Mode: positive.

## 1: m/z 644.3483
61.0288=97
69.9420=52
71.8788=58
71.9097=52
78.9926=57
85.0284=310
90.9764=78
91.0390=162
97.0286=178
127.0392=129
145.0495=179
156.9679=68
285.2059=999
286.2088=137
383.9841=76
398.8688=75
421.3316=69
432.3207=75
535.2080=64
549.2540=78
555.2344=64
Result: Tentative composition C28H54NO15+. Confidence 0.60. Eluted at 277 s.
Annotated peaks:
61.0288 C2H5O2+
85.0284 C4H5O2+
91.0390 C3H7O3+
97.0286 C5H5O2+
127.0392 C6H7O3+
145.0495 C6H9O4+
285.2059 C16H29O4+
421.3316 C26H45O4+
549.2540 C25H41O13+ (loss of C3H13NO2)

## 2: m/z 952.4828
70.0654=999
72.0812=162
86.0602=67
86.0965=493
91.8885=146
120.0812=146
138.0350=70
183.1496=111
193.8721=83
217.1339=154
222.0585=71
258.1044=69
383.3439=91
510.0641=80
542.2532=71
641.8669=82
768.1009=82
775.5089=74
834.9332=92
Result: By mass alone: 120.0812 C8H10N+, 86.0965 C5H12N+, 86.0602 C4H8NO+, 72.0812 C4H10N+, 70.0654 C4H8N+. Often a marker: 86.0965 (leucine or isoleucine immonium), 70.0654 (proline immonium); isomers are possible. Formula: undetermined. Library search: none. Eluted at 193 s.

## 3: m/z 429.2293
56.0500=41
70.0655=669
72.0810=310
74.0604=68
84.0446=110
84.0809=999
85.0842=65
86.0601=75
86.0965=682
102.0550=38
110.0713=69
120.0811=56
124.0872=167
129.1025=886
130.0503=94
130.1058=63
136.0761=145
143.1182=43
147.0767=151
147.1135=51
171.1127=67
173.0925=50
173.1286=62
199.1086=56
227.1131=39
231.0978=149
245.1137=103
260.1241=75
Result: By mass alone: 173.1286 C8H17N2O2+, 173.0925 C7H13N2O3+, 171.1127 C8H15N2O2+, 147.1135 C6H15N2O2+, 147.0767 C5H11N2O3+, 136.0761 C8H10NO+, 130.0503 C5H8NO3+, 129.1025 C6H13N2O+, 124.0872 C6H10N3+, 120.0811 C8H10N+, 110.0713 C5H8N3+, 86.0965 C5H12N+, 86.0601 C4H8NO+, 84.0809 C5H10N+, 84.0446 C4H6NO+, 74.0604 C3H8NO+, 72.0810 C4H10N+, 70.0655 C4H8N+. Often a marker: 86.0965 (leucine or isoleucine immonium), 84.0809 (lysine or pipecolate immonium), 70.0655 (proline immonium); isomers are possible. Formula: undetermined. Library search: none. Eluted at 77 s.

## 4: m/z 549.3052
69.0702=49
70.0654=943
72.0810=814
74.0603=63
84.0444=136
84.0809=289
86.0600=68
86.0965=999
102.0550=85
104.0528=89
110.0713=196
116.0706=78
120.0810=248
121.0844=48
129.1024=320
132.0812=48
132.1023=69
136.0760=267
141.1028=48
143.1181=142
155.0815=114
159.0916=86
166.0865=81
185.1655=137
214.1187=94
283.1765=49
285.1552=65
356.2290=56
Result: By mass alone: 159.0916 C10H11N2+, 155.0815 C7H11N2O2+, 143.1181 C7H15N2O+, 136.0760 C8H10NO+, 132.1023 C6H14NO2+, 129.1024 C6H13N2O+, 120.0810 C8H10N+, 116.0706 C5H10NO2+, 110.0713 C5H8N3+, 102.0550 C4H8NO2+, 86.0965 C5H12N+, 86.0600 C4H8NO+, 84.0809 C5H10N+, 84.0444 C4H6NO+, 74.0603 C3H8NO+, 72.0810 C4H10N+, 70.0654 C4H8N+. Often a marker: 136.0760 (tyrosine immonium), 120.0810 (phenylalanine immonium), 110.0713 (histidine immonium); isomers are possible. Formula: undetermined. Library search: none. Eluted at 164 s.

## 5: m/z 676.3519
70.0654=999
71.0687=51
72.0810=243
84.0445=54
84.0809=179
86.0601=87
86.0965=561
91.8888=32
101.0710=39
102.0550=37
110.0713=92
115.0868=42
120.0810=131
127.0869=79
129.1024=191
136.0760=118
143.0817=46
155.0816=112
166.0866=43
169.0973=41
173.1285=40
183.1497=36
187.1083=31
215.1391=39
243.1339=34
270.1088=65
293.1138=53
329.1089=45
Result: By mass alone: 155.0816 C7H11N2O2+, 136.0760 C8H10NO+, 129.1024 C6H13N2O+, 127.0869 C6H11N2O+, 120.0810 C8H10N+, 110.0713 C5H8N3+, 86.0965 C5H12N+, 86.0601 C4H8NO+, 84.0809 C5H10N+, 84.0445 C4H6NO+, 72.0810 C4H10N+, 70.0654 C4H8N+. Often a marker: 86.0965 (leucine or isoleucine immonium), 84.0809 (lysine or pipecolate immonium), 70.0654 (proline immonium); isomers are possible. Formula: undetermined. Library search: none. Eluted at 157 s.

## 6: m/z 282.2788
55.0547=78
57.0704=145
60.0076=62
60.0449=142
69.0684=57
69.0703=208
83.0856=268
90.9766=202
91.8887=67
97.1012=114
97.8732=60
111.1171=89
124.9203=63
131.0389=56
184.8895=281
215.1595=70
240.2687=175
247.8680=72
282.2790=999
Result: Composition C18H36NO+; not identified further. Confidence 1.00. Eluted at 496 s.
Annotated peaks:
55.0547 C4H7+
57.0704 C4H9+
60.0449 C2H6NO+
69.0703 C5H9+
83.0856 C6H11+
97.1012 C7H13+
111.1171 C8H15+
240.2687 C16H34N+ (loss of C2H2O)
282.2790 precursor

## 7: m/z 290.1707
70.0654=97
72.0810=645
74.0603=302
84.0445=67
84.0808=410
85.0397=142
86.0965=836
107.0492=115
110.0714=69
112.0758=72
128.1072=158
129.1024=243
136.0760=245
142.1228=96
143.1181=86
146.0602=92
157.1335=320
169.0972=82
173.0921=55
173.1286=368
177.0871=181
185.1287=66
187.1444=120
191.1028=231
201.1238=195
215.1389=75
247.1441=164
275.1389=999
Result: C12H24N3O5+; most likely C12H23N3O5 as [M+H]+. No structure assigned. Confidence 0.81. Eluted at 22 s.
Annotated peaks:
70.0654 C4H8N+
72.0810 C4H10N+
74.0603 C3H8NO+
84.0445 C4H6NO+
84.0808 C5H10N+
85.0397 C3H5N2O+
86.0965 C5H12N+
107.0492 C7H7O+
110.0714 C5H8N3+
112.0758 C6H10NO+
128.1072 C7H14NO+
129.1024 C6H13N2O+
136.0760 C8H10NO+
142.1228 C8H16NO+
143.1181 C7H15N2O+
146.0602 C9H8NO+
157.1335 C8H17N2O+
169.0972 C8H13N2O2+
173.0921 C7H13N2O3+
173.1286 C8H17N2O2+
177.0871 C6H13N2O4+
185.1287 C9H17N2O2+
187.1444 C9H19N2O2+
191.1028 C7H15N2O4+ (loss of C5H9NO)
201.1238 C9H17N2O3+ (loss of C3H7NO2)
215.1389 C10H19N2O3+ (loss of C2H5NO2)
Ranked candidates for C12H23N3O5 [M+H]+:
7% Thr-Val-Ala, CC(NC(=O)C(NC(=O)C(N)C(C)O)C(C)C)C(=O)O
6% Leu-Ala-Ser, CC(C)CC(N)C(=O)NC(C)C(=O)NC(CO)C(=O)O
4% Ile-Ala-Ser, CCC(C)C(N)C(=O)NC(C)C(=O)NC(CO)C(=O)O
83% something else

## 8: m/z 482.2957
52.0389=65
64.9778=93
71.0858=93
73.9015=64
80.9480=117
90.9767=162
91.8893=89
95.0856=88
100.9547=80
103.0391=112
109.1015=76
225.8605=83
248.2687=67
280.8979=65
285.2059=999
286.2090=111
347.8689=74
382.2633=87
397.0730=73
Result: By mass alone: 109.1015 C8H13+, 103.0391 C4H7O3+, 95.0856 C7H11+, 71.0858 C5H11+. Formula candidates: C22H44NO10+ 0.10. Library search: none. Eluted at 302 s.

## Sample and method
Organism or sample type: Collinsella aerofaciens
Acquired on: Q Exactive
Preparation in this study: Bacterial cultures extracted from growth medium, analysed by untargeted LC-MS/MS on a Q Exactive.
This injection: time: 72 h; material: bacterial culture; treatment: no bile acids (control); strain: G000169035 | Collinsella aerofaciens ATCC 25986
Dataset: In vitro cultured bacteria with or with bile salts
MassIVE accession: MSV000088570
